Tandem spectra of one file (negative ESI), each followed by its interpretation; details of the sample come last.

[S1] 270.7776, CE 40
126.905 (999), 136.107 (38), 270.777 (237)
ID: Reads as inorganic or metal-containing ion. (p = 0.80). Elutes at 3.5 min.

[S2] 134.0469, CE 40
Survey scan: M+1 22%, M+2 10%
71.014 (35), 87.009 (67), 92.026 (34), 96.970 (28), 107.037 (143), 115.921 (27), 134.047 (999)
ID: Neutral losses: HCN to 107.037. No formula scored well. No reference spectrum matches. Elutes at 3.5 min.

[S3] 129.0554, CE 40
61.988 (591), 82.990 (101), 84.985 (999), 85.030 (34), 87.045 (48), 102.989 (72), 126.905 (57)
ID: The ion is C6H9O3-. Some main peaks are unassigned, so the spectrum may be mixed. The spectrum may be mixed. Elutes at 3.5 min.

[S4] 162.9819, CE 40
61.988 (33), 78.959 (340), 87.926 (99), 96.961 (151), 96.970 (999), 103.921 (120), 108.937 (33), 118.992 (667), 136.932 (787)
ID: Ion formula probably C3F5O2-. The call may need more than this one scan. Some main peaks are unassigned, so the spectrum may be mixed. The spectrum may be mixed. Elutes at 3.5 min.

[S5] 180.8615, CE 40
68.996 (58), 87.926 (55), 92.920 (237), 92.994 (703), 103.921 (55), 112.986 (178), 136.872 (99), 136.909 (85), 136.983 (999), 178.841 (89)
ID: Reads as inorganic or metal-containing ion. (p = 0.80) The spectrum may be mixed. Elutes at 3.6 min.

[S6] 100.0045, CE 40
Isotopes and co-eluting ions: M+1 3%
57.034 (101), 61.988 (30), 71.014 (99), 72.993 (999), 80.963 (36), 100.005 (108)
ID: Neutral losses: HCN to 72.993. No formula scored well. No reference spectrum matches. Elutes at 3.6 min.

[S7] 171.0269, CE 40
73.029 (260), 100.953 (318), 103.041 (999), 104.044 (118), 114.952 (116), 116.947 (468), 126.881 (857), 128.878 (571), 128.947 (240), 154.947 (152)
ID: Ion formula probably C5H8NaO5-. This ion alone may not settle the call. Some main peaks are unassigned, so the spectrum may be mixed. The spectrum may be mixed. Elutes at 3.6 min.

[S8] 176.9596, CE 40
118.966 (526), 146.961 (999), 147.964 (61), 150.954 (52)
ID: Reads as inorganic or metal-containing ion. (p = 0.80) The spectrum may be mixed. Elutes at 3.6 min.

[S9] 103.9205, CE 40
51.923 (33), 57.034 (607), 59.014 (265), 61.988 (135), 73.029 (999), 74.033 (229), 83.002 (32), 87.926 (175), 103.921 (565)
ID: No formula scored well. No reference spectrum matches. Elutes at 3.6 min.

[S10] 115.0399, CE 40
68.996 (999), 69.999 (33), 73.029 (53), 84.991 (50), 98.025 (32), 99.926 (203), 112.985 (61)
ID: Ion formula probably C5H7O3-. Some main peaks are unassigned, so the spectrum may be mixed. The spectrum may be mixed. Elutes at 3.6 min.

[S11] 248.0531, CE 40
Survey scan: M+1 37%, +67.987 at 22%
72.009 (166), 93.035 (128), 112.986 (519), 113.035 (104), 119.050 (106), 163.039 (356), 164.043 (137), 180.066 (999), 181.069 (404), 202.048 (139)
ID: Neutral losses: CH2O2 to 202.048. No formula scored well. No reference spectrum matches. Elutes at 3.6 min.

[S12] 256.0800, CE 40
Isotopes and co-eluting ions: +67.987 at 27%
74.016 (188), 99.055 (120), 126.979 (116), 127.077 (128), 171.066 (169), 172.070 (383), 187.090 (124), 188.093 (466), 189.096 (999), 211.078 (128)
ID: No formula scored well. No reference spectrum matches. Elutes at 3.6 min.

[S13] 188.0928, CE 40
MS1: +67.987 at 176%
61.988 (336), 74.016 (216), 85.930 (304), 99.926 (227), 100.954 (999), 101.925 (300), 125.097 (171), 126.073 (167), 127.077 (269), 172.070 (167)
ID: No formula scored well. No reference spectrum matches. Elutes at 3.6 min.

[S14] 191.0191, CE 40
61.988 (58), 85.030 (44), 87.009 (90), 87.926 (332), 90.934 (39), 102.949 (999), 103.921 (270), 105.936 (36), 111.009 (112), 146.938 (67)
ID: The ion is C6H7O7-. Some main peaks are unassigned, so the spectrum may be mixed. The spectrum may be mixed. Elutes at 3.6 min.

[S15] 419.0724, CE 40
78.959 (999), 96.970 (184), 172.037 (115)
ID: Reads as inorganic or metal-containing ion. (p = 0.65). Elutes at 3.6 min.

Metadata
Organism: Caenorhabditis elegans
Run details: method: negative mode; fraction: 4-4.5 min; treatment: heat shock; fractionation: fraction 4-4.5 min
Study: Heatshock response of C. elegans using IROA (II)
